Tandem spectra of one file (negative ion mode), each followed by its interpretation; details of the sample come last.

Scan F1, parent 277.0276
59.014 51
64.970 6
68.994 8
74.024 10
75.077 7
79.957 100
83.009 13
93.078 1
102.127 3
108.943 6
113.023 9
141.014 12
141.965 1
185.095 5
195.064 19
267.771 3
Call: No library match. Formula: undetermined. The spectrum may be mixed. Eluted at 1030 s. CE 20.

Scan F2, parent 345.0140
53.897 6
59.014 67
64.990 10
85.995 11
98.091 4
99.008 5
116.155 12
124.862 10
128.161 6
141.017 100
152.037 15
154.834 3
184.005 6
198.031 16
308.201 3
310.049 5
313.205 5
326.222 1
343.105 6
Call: Reads as salt cluster ion (C8H13O9Na4-). A better scan would help confirm this. Eluted at 1032 s. CE 20.

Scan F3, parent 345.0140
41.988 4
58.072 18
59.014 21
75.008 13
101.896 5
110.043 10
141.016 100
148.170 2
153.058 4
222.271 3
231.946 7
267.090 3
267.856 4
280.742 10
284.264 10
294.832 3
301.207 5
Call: Reads as salt cluster ion (C8H13O9Na4-). A better scan would help confirm this. Eluted at 1036 s. CE 20.

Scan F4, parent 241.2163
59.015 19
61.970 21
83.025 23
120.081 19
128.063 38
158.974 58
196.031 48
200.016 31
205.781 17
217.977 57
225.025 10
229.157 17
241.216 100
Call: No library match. Formula: undetermined. Eluted at 1037 s. CE 20.

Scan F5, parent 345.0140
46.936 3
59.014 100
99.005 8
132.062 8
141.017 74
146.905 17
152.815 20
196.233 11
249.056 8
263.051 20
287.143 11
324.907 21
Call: Reads as salt cluster ion (C8H13O9Na4-). A better scan would help confirm this. Eluted at 1040 s. CE 20.

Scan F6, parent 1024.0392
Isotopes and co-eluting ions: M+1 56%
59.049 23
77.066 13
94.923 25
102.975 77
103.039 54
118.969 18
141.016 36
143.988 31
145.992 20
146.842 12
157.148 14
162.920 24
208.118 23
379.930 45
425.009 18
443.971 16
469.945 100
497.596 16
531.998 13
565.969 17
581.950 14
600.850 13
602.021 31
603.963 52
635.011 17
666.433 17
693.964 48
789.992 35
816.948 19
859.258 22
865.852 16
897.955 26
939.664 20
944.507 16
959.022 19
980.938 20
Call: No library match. Formula: undetermined. Eluted at 1043 s. CE 20.

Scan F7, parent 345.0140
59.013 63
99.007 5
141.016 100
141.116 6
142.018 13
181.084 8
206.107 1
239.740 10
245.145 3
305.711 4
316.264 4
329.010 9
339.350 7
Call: Reads as salt cluster ion (C8H13O9Na4-). Eluted at 1046 s. CE 20.

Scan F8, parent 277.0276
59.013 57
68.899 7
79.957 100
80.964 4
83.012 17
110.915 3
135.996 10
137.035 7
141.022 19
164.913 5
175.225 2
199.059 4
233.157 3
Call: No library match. Candidate ion formulas, none certain: C12H9N2O4S- (score 0.32, explains 74%). The spectrum may be mixed. Eluted at 1049 s. CE 20.

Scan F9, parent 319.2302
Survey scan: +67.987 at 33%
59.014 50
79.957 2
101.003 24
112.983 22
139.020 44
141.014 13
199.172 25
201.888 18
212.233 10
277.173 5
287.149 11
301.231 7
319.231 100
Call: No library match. Candidate ion formulas, none certain: C20H31O3- (score 0.26, explains 38%); C17H35O3S- (score 0.17, explains 41%). Eluted at 1049 s. CE 20.

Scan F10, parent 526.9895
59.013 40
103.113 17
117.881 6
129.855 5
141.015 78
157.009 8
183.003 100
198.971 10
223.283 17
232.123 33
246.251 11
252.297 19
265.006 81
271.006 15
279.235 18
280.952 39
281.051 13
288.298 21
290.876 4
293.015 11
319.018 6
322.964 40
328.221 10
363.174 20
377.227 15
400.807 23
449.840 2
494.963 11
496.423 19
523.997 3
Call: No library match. Formula: undetermined. Mass differences fit CH4O to 494.963. Eluted at 1053 s. CE 20.

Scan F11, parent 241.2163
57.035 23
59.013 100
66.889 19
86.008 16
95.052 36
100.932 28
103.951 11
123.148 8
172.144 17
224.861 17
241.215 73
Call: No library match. Candidate ion formulas, none certain: C15H29O2- (score 0.42, explains 43%). Eluted at 1054 s. CE 20.

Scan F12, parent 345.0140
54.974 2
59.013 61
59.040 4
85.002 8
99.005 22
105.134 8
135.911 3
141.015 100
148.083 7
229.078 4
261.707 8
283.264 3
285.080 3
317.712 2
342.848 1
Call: Reads as salt cluster ion (C8H13O9Na4-). Eluted at 1055 s. CE 20.

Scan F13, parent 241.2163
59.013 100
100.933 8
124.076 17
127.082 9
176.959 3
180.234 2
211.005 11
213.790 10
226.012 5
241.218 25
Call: Best ion formula, uncertain: C15H29O2-. Eluted at 1058 s. CE 20.
Fragment ions: m/z 241.218 C15H29O2- (precursor); m/z 59.013 C2H3O2-

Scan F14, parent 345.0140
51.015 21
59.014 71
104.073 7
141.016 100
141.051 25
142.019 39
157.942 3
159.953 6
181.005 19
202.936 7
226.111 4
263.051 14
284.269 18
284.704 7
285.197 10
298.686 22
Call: Reads as salt cluster ion (C8H13O9Na4-). A better scan would help confirm this. Eluted at 1059 s. CE 20.

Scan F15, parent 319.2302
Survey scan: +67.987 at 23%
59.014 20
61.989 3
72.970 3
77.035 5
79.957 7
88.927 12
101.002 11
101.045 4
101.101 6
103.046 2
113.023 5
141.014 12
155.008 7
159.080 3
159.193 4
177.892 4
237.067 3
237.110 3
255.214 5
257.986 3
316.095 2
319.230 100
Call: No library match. Formula: undetermined. Mass differences fit CH2O2 + H2O to 255.214. Eluted at 1062 s. CE 20.

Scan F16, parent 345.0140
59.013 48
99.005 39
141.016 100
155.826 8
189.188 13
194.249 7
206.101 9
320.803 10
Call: Reads as salt cluster ion (C8H13O9Na4-). Eluted at 1066 s. CE 20.

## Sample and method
Source given for the study: Mesocricetus auratus
Acquired on: Agilent 6545 QTOF
Study design: Untargeted lipidomics of Syrian hamster brain across hibernation stages: torpor, arousal and euthermic control. The study uses iterative MS/MS to annotate brain lipids and re-identify a methylated lysophosphatidic acid that increases in torpor.
Run details: material: Brain; chromatography: Reversed phase; Agilent InfinityLab Poroshell 120 EC-C18 (100 x 3mm,2.7um)
Study: Advanced Lipidomics Using UHPLC-ESI-QTOF-MS/MS Reveals Novel Lipids in Hibernating Syrian Hamsters
